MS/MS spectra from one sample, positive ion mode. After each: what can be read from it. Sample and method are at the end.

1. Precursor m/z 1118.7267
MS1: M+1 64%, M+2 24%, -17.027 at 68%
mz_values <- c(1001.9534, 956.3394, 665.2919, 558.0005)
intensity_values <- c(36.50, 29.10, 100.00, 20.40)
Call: Best ion formula, uncertain: C60H96N9O11+. This ion alone may not settle the call. Estimated probability 0.69. Observed at 34.1 min. CE 35.

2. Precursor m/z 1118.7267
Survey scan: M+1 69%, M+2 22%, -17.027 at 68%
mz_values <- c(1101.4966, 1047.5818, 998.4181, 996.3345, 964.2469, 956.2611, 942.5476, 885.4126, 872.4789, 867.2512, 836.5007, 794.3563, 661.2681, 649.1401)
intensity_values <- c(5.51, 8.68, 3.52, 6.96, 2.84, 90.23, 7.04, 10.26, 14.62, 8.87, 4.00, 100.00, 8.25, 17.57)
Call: Best ion formula, uncertain: C60H96N9O11+. This ion alone may not settle the call. Much of the strong signal is not assigned to this ion. Observed at 33.6 min. CE 35.

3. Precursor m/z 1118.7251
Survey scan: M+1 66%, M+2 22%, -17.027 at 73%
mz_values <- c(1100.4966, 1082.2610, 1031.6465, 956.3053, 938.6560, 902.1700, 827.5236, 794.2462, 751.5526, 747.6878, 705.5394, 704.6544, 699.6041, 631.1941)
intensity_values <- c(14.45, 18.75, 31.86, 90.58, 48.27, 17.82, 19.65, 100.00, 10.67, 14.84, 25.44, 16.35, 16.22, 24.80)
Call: Best ion formula, uncertain: C60H96N9O11+. This ion alone may not settle the call. Much of the strong signal is not assigned to this ion. Observed at 33.7 min. CE 35.

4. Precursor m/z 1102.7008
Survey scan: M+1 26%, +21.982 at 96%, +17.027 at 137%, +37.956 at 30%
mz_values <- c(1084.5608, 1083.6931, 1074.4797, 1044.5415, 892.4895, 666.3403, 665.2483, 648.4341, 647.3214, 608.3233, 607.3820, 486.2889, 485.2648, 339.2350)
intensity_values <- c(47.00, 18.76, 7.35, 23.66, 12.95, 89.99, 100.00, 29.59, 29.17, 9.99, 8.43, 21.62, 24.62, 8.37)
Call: Tentatively Aureobasidin A, CCC(C)C1NC(=O)C2CCCN2C(=O)C(Cc2ccccc2)N(C)C(=O)C(Cc2ccccc2)NC(=O)C(C(C)C)N(C)C(=O)C(C(C)CC)OC(=O)C(C(C)(C)O)N(C)C(=O)C(CC(C)C)NC(=O)C(C(C)C)N(C)C1=O or a related isomer (C60H92N8O11, [M+H]+). What was isolated is the M+1 isotope of that ion. Estimated probability 0.52. Observed at 34.0 min. CE 35.

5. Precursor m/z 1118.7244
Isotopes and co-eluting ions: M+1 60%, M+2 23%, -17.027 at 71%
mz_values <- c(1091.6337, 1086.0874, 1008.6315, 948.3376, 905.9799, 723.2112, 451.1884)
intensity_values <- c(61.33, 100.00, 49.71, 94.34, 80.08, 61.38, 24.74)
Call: Best ion formula, uncertain: C60H96N9O11+. This ion alone may not settle the call. Much of the strong signal is not assigned to this ion. Observed at 34.1 min. CE 35.

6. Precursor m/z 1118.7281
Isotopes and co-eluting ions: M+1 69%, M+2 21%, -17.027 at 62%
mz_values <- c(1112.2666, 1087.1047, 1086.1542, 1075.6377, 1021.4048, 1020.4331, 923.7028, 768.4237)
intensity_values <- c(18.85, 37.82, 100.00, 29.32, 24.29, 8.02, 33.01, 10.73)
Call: Best ion formula, uncertain: C60H96N9O11+. This ion alone may not settle the call. Much of the strong signal is not assigned to this ion. Observed at 34.1 min. CE 35.

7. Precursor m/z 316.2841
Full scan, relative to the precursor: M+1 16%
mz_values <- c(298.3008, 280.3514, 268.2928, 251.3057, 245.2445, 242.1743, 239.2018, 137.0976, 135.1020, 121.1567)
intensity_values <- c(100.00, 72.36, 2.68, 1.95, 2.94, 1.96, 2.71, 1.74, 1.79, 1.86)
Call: Composition C18H38NO3+; not identified further. This scan alone may not settle the call. Much of the strong signal is not assigned to this ion. Observed at 33.9 min. CE 35.

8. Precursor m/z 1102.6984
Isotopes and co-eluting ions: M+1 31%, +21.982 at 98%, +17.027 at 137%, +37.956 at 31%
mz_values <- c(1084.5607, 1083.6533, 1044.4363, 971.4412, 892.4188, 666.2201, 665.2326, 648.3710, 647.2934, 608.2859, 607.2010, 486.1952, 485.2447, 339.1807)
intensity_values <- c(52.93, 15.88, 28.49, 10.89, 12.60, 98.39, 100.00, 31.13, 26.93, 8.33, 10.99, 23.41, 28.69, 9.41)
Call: Tentatively Aureobasidin A, CCC(C)C1NC(=O)C2CCCN2C(=O)C(Cc2ccccc2)N(C)C(=O)C(Cc2ccccc2)NC(=O)C(C(C)C)N(C)C(=O)C(C(C)CC)OC(=O)C(C(C)(C)O)N(C)C(=O)C(CC(C)C)NC(=O)C(C(C)C)N(C)C1=O or a related isomer (C60H92N8O11, [M+H]+). What was isolated is the M+1 isotope of that ion. Estimated probability 0.52. Observed at 33.7 min. CE 35.

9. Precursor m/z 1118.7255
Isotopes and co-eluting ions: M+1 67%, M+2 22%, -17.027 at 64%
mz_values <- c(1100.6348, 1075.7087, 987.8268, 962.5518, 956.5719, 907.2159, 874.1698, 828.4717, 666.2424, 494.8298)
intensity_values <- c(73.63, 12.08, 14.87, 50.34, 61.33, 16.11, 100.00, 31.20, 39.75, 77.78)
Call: Best ion formula, uncertain: C60H96N9O11+. This ion alone may not settle the call. Much of the strong signal is not assigned to this ion. Observed at 34.2 min. CE 35.

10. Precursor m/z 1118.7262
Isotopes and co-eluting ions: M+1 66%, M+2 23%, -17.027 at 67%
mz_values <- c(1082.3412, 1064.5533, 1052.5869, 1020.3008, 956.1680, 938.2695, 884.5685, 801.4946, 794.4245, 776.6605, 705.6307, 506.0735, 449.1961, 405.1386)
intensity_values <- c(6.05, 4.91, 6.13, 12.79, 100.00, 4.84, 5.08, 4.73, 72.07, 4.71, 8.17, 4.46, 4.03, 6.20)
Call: Best ion formula, uncertain: C60H96N9O11+. This ion alone may not settle the call. Much of the strong signal is not assigned to this ion. Observed at 33.7 min. CE 35.

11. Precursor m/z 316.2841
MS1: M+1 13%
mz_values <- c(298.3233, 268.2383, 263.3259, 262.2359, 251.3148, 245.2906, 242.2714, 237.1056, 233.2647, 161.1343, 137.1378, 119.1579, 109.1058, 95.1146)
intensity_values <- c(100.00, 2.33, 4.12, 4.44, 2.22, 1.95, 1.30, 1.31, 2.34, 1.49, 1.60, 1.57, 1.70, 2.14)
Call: Composition C18H38NO3+; not identified further. This scan alone may not settle the call. Much of the strong signal is not assigned to this ion. Observed at 33.9 min. CE 35.

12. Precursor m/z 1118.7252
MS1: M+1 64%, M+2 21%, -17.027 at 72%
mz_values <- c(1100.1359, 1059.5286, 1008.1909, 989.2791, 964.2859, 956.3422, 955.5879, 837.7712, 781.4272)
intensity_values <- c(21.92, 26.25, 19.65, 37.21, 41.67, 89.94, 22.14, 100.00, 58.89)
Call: Best ion formula, uncertain: C60H96N9O11+. This ion alone may not settle the call. Much of the strong signal is not assigned to this ion. Observed at 34.0 min. CE 35.

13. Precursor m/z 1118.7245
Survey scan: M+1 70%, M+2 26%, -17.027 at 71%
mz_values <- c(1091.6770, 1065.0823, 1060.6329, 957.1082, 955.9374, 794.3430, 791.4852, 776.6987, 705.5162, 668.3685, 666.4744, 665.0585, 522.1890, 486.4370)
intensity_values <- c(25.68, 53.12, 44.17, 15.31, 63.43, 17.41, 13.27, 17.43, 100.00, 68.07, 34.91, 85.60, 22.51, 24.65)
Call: Best ion formula, uncertain: C60H96N9O11+. This ion alone may not settle the call. Much of the strong signal is not assigned to this ion. Observed at 34.0 min. CE 35.

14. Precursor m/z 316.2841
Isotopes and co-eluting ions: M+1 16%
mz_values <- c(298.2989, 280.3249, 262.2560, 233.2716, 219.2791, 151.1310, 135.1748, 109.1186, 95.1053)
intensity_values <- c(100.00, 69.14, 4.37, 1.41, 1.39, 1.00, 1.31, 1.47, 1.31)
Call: Composition C18H38NO3+; not identified further. This scan alone may not settle the call. Much of the strong signal is not assigned to this ion. Observed at 33.8 min. CE 35.

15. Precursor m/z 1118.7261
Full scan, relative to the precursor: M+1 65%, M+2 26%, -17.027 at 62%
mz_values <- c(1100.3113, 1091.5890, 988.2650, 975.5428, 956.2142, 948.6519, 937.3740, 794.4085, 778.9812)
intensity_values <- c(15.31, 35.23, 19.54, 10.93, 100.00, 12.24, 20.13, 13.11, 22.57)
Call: Best ion formula, uncertain: C60H96N9O11+. This ion alone may not settle the call. Much of the strong signal is not assigned to this ion. Observed at 34.1 min. CE 35.

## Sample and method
Study organism: Brassica oleracea var. capitata
MS platform: LTQ-FT (Thermo Fisher Scientific)
Run details: cultivar: K7-705; organism: Brassica oleracea var. capitata; tissue: leaf
Study: Comparison of leaf metabolites among cabbage varieties
